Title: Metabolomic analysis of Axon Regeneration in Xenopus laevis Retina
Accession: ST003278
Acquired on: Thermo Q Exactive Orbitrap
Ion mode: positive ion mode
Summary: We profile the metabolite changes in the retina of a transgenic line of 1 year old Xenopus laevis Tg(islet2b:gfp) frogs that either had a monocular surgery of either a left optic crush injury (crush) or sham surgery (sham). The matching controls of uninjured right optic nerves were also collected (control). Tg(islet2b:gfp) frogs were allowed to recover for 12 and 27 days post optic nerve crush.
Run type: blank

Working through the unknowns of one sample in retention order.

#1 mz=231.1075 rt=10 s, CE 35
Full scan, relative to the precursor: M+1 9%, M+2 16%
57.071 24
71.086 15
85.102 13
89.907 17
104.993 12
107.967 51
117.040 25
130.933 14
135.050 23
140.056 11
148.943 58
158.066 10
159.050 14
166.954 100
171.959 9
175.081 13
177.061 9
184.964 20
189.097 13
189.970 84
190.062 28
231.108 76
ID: Precursor loses C2H2O to 189.097.

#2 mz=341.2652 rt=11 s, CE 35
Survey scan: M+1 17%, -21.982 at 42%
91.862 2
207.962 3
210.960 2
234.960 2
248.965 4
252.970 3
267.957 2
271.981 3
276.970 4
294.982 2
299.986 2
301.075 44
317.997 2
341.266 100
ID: Ion formula probably C18H38NaO4+. This ion alone may not settle the call.

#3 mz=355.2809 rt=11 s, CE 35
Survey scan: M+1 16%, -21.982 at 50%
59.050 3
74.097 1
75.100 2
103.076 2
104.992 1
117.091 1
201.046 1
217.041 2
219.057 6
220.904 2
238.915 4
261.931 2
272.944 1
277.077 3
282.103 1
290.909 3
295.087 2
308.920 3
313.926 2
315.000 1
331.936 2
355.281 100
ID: Fragments with one fitting formula: 117.091 C6H13O2+, 103.076 C5H11O2+.
